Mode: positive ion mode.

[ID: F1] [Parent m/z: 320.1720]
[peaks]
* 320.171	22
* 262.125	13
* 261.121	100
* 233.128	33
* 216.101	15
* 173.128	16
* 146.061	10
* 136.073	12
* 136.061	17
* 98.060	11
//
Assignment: Tentatively N=C(N)NCCCC1NC(=O)C(Cc2ccc(O)cc2)NC1=O or a related isomer (C15H21N5O3, [M+H]+). Retention time: 32 s.
Annotated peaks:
  98.060 C5H8NO+
  136.061 C5H6N5+
  146.061 C9H8NO+
  173.128 C8H17N2O2+
  216.101 C13H14NO2+
  233.128 C13H17N2O2+
  320.171 precursor
Ranked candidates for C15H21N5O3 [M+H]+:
  0.66 N=C(N)NCCCC1NC(=O)C(Cc2ccc(O)cc2)NC1=O
  0.34 other

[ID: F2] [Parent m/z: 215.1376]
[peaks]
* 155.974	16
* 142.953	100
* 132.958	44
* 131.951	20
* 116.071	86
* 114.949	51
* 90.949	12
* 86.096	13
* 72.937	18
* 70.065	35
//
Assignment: Ion formula probably C10H19N2O3+. Some main peaks are unassigned, so the spectrum may be mixed. Retention time: 32 s.

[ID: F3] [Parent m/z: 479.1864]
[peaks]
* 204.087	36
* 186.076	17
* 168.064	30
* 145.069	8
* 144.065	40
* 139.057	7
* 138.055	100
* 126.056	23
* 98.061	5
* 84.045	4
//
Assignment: Likely (NAG)(NAM)-None, CC(=O)NC1C(OC2C(CO)OC(O)C(NC(C)=O)C2OC(C)C(=O)O)OC(CO)C(O)C1O or a close isomer (C19H32N2O13, [M+H-H2O]+). Retention time: 38 s.
Annotated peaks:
  84.045 C4H6NO+
  98.061 C5H8NO+
  126.056 C6H8NO2+
  138.055 C7H8NO2+
  144.065 C6H10NO3+
  168.064 C8H10NO3+
  186.076 C8H12NO4+
  204.087 C8H14NO5+
Ranked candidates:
  0.47 (NAG)(NAM)-None, CC(=O)NC1C(OC2C(CO)OC(O)C(NC(C)=O)C2OC(C)C(=O)O)OC(CO)C(O)C1O as [M+H-H2O]+
  0.07 (NAG)(anNAM)-None, CC(=O)NC1C(OC2C3COC(O3)C(NC(C)=O)C2OC(C)C(=O)O)OC(CO)C(O)C1O as [M+H]+
  0.07 beta-MurNAc-(1->4)-GlcpNAc, CC(=O)NC1C(O)OC(CO)C(OC2OC(CO)C(O)C(OC(C)C(=O)O)C2NC(C)=O)C1O as [M+H-H2O]+
  0.03 CC(=O)NC1C(OC(=O)C(C)OC2C(O)C(CO)OC(O)C2NC(C)=O)OC(CO)C(O)C1O as [M+H-H2O]+
  0.36 other

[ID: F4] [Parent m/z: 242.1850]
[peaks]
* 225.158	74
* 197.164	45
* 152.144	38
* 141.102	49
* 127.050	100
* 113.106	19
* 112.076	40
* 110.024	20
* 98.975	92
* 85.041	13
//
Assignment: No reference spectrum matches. No confident formula. Losses from the precursor: NH3 to 225.158, CH3NO to 197.164. Low-mass fragments fit 152.144 C10H18N+, 113.106 C6H13N2+, 112.076 C6H10NO+. Retention time: 41 s.

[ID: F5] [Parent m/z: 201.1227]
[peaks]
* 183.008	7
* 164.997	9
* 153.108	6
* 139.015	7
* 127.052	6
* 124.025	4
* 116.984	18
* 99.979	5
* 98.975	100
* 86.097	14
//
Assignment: Ion formula probably C9H17N2O3+. Another ion of the same compound would help confirm this. Some main peaks are unassigned, so the spectrum may be mixed. Retention time: 42 s.

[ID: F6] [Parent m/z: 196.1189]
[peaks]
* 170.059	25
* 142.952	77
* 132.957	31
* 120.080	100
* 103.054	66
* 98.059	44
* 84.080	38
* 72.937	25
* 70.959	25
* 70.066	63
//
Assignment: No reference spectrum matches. No confident formula. Retention time: 43 s.

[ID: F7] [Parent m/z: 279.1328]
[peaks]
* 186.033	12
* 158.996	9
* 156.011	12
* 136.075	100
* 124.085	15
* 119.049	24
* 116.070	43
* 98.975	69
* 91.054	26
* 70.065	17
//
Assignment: Tentatively tyrosyl-proline, NC(Cc1ccc(O)cc1)C(=O)N1CCCC1C(=O)O or a related isomer (C14H18N2O4, [M+H]+). Retention time: 44 s.
Annotated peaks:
  70.065 C4H8N+
  91.054 C7H7+
  116.070 C5H10NO2+
  119.049 C8H7O+
  136.075 C8H10NO+
Ranked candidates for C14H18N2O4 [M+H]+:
  0.67 tyrosyl-proline, NC(Cc1ccc(O)cc1)C(=O)N1CCCC1C(=O)O
  0.33 other

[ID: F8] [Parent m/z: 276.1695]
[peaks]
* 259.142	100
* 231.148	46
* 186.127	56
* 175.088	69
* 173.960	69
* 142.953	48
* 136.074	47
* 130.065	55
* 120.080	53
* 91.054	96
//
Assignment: C15H22N3O2+; most likely C15H21N3O2 as [M+H]+. No structure assigned. Class: Carboxylic acids and derivatives. Retention time: 46 s.
Annotated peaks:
  91.054 C7H7+
  120.080 C8H10N+
  130.065 C9H8N+
  136.074 C8H10NO+
  175.088 C10H11N2O+
  186.127 C13H16N+
  231.148 C14H19N2O+
  259.142 C15H19N2O2+
Ranked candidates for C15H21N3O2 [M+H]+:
  0.26 3-(4-aminobutyl)-6-benzylpiperazine-2,5-dione, NCCCCC1NC(=O)C(Cc2ccccc2)NC1=O
  0.03 CC(C)(N)CC1NC(=O)C(Cc2ccccc2)NC1=O (in silico)
  0.71 other

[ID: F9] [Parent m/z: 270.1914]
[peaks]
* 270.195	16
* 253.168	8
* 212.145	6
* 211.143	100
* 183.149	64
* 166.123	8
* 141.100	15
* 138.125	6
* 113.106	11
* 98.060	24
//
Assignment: Tentatively cyclo(L-Leu-Arg), CC(C)CC1NC(=O)C(CCCNC(=N)N)NC1=O or a related isomer (C12H23N5O2, [M+H]+). Retention time: 59 s.
Annotated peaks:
  98.060 C5H8NO+
  113.106 C6H13N2+
  166.123 C10H16NO+
  183.149 C10H19N2O+
  211.143 C11H19N2O2+
  270.195 precursor
Ranked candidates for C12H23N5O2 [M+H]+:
  0.60 cyclo(L-Leu-Arg), CC(C)CC1NC(=O)C(CCCNC(=N)N)NC1=O
  0.05 CCC(C)C1NC(=O)C(CCCNC(=N)N)NC1=O (in silico)
  0.35 other

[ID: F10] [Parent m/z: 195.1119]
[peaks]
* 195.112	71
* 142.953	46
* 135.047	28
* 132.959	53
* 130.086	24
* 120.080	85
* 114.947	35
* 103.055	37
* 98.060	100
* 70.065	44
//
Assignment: Ion formula probably C10H15N2O2+. Retention time: 63 s.
Annotated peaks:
  70.065 C4H8N+
  98.060 C5H8NO+
  103.055 C8H7+
  120.080 C8H10N+
  130.086 C6H12NO2+
  195.112 precursor

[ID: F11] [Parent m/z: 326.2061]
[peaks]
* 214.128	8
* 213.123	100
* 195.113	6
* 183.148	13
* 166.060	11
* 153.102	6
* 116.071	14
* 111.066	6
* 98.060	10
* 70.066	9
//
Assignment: C16H28N3O4+; most likely C16H27N3O4 as [M+H]+. No structure assigned. Retention time: 66 s.
Annotated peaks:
  70.066 C4H8N+
  98.060 C5H8NO+
  116.071 C5H10NO2+
  153.102 C8H13N2O+
  166.060 C7H8N3O2+
  183.148 C10H19N2O+
  195.113 C10H15N2O2+
  213.123 C10H17N2O3+
Ranked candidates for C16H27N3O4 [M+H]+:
  0.35 Ile-Pro-Pro, CCC(C)C(N)C(=O)N1CCCC1C(=O)N1CCCC1C(=O)O
  0.32 Leu-Pro-Pro, CC(C)CC(N)C(=O)N1CCCC1C(=O)N1CCCC1C(=O)O
  0.33 other

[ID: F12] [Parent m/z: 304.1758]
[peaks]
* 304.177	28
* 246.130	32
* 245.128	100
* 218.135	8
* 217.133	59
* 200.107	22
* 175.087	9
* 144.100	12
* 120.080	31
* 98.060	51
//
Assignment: Likely N=C(N)NCCCC1NC(=O)C(Cc2ccccc2)NC1=O or a close isomer (C15H21N5O2, [M+H]+). Retention time: 68 s.
Annotated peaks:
  98.060 C5H8NO+
  120.080 C8H10N+
  175.087 C10H11N2O+
  200.107 C13H14NO+
  217.133 C13H17N2O+
  245.128 C14H17N2O2+
  304.177 precursor
Ranked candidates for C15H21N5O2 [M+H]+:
  0.76 N=C(N)NCCCC1NC(=O)C(Cc2ccccc2)NC1=O
  0.24 other

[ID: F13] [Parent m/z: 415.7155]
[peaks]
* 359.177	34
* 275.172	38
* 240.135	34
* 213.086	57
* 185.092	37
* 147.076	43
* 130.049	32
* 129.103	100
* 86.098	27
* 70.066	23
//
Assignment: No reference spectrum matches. No confident formula. Low-mass fragments fit 129.103 C6H13N2O+, 86.098 C5H12N+, 70.066 C4H8N+. Retention time: 74 s.

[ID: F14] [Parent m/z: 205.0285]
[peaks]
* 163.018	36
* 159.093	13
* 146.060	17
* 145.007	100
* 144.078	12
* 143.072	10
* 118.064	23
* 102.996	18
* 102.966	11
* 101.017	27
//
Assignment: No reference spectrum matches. No confident formula. Losses from the precursor: C2H2O to 163.018, C2H4O2 to 145.007. Retention time: 83 s.

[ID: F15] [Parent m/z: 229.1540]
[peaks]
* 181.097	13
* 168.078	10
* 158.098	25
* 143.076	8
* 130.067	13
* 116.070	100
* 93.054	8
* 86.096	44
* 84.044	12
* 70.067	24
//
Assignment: C11H21N2O3+; most likely C11H20N2O3 as [M+H]+. No structure assigned. Retention time: 89 s.
Annotated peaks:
  84.044 C4H6NO+
  86.096 C5H12N+
  93.054 C3H9O3+
  116.070 C5H10NO2+
  181.097 C9H13N2O2+
Ranked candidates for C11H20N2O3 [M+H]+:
  0.14 H-Ile-Pro-OH, CCC(C)C(N)C(=O)N1CCCC1C(=O)O
  0.09 Leucylproline, CC(C)CC(N)C(=O)N1CCCC1C(=O)O
  0.77 other

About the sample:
Source: Pseudomonas aeruginosa
Instrument: impact
Medium: Cordwell artificial sputum medium
Porcine gastric mucin % w/v: 1
Time: 72 h
Setting: static 24-well plate, 37 C
Strain: PAO1
Study: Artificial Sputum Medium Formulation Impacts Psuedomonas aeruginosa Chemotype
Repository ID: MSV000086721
